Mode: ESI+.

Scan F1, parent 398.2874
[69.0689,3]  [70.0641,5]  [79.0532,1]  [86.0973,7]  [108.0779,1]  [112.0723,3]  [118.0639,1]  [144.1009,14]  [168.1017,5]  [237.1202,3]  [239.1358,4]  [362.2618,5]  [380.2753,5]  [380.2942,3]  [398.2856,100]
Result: Ranked ion formulas (unconfirmed): C20H41NNaO5+ (score 0.20, explains 72%). Low-mass fragments fit 86.0973 C5H12N+, 70.0641 C4H8N+, 69.0689 C5H9+. Observed at 18.4 min.

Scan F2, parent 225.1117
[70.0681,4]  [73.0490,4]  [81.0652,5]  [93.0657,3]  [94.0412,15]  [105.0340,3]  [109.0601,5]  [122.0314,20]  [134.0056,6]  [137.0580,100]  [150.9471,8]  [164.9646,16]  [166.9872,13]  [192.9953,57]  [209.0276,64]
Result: Tentative composition C12H17O4+. This spectrum alone may not be enough to confirm it. Some main peaks are unassigned, so the spectrum may be mixed. Observed at 18.5 min.

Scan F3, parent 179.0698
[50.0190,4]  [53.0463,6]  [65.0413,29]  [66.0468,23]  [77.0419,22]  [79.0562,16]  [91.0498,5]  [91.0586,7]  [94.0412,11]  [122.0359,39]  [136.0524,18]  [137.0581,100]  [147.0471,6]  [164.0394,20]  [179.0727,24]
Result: Tentative composition C10H11O3+. This spectrum alone may not be enough to confirm it. Some main peaks are unassigned, so the spectrum may be mixed. Observed at 18.5 min.

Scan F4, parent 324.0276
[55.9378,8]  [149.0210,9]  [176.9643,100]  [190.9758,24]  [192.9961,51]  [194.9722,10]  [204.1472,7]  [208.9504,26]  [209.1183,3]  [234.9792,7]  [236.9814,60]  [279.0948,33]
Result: Likely inorganic or metal-containing ion. Observed at 18.5 min.

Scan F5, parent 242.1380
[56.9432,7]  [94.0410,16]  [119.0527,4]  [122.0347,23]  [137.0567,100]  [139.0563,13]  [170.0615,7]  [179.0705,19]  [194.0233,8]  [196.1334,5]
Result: The ion is C12H20NO4+. Another ion of the same compound would help confirm this. Some main peaks are unassigned, so the spectrum may be mixed. Observed at 18.6 min.

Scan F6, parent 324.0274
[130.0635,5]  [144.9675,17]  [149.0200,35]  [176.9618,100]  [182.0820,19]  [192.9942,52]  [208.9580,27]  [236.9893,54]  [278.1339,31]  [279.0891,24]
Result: Likely inorganic or metal-containing ion. This scan alone may not settle the call. Observed at 18.6 min.

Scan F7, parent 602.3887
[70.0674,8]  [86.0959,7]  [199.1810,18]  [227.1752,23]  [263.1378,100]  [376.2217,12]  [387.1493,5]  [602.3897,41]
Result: Ion C32H52N5O6+, likely [M+H]+ of C32H51N5O6; structure open. Observed at 18.6 min.
Annotated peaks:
86.0959: C5H12N+
199.1810: C11H23N2O+
227.1752: C12H23N2O2+
602.3897: precursor

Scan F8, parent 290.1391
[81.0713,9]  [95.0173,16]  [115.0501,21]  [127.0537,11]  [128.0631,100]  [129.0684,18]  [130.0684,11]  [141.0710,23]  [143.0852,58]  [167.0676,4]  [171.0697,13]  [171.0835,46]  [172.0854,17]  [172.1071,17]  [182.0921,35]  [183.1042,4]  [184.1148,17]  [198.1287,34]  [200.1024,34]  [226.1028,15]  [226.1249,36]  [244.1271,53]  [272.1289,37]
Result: Losses from the precursor: H2O to 272.1289, CH2O2 + H2O to 226.1249. Low-mass fragments fit 143.0852 C11H11+, 141.0710 C11H9+, 127.0537 C10H7+, 115.0501 C4H7N2O2+. Observed at 18.6 min.

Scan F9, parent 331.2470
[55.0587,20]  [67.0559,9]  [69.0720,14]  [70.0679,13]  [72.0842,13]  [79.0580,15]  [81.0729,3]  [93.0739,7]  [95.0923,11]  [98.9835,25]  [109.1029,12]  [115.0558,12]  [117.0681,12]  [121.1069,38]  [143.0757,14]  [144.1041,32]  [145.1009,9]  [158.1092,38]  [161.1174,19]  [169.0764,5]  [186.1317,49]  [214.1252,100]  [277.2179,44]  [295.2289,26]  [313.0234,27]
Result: Tentative composition C18H35O5+. Another ion of the same compound would help confirm this. Some main peaks are unassigned, so the spectrum may be mixed. Observed at 18.6 min.

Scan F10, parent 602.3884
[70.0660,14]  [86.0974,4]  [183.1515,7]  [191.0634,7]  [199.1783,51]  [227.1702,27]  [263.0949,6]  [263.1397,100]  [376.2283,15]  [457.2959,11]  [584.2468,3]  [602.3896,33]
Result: Ion C32H52N5O6+, likely [M+H]+ of C32H51N5O6; structure open. Likely class: Polypeptides. Observed at 18.6 min.
Annotated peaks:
70.0660: C4H8N+
86.0974: C5H12N+
263.1397: C14H19N2O3+
602.3896: precursor

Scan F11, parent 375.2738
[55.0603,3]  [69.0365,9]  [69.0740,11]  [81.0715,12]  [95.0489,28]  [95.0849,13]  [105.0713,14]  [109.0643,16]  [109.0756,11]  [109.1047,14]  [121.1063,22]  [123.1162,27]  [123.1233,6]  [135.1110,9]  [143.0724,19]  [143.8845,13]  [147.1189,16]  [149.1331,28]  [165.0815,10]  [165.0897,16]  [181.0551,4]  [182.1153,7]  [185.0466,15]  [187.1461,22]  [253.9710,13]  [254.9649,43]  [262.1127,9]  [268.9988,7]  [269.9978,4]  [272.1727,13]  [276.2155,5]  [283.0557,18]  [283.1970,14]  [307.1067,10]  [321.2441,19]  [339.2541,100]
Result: Tentative composition C20H39O6+. Observed at 18.6 min.

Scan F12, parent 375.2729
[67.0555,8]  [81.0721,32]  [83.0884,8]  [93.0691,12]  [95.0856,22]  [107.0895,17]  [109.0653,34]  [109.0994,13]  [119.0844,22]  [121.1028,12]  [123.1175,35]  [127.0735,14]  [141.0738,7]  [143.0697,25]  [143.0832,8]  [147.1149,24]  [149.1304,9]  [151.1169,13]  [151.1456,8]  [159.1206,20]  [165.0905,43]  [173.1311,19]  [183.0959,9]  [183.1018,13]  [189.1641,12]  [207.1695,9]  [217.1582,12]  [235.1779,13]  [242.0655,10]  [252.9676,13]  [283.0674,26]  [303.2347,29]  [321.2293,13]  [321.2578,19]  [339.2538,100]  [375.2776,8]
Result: Tentative composition C20H39O6+. Observed at 18.7 min.
Annotated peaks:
93.0691: C7H9+
95.0856: C7H11+
109.0653: C7H9O+
123.1175: C9H15+
143.0697: C7H11O3+
165.0905: C10H13O2+
183.1018: C10H15O3+
189.1641: C14H21+
321.2293: C16H33O6+
339.2538: C20H35O4+
375.2776: precursor

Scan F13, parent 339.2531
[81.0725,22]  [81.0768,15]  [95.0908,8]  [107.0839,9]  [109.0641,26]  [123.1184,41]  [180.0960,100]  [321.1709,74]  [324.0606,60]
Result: Tentative composition C20H35O4+. Another ion of the same compound would help confirm this. Some main peaks are unassigned, so the spectrum may be mixed. Observed at 18.7 min.

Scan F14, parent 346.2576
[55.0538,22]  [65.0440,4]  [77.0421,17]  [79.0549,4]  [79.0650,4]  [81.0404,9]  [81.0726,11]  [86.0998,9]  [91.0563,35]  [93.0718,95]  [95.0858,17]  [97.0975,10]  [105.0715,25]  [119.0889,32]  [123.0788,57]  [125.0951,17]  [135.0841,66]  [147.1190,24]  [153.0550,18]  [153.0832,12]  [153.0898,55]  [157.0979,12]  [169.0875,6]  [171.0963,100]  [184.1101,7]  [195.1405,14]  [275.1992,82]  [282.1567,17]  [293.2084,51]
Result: Ion C18H36NO5+, likely [M+NH4]+ of C18H32O5; structure open. Some main peaks are unassigned, so the spectrum may be mixed. Observed at 18.7 min.

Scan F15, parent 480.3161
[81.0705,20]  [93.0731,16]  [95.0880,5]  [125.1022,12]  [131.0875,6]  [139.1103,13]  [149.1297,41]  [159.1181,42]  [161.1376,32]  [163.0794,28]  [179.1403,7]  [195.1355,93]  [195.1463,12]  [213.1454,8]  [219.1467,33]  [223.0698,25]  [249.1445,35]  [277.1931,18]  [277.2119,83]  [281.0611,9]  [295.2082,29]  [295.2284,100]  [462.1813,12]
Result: Tentative composition C23H46NO9+. This scan alone may not settle the call. Observed at 18.8 min.

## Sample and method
Source given for the study: vinegar
Instrument: Agilent 5977B,  TripleTOF5600
Sample: material: commercial vinegar
Project: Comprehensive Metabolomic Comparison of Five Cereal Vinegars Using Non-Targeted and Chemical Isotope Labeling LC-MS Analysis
Keywords: GC-MS, LC-MS
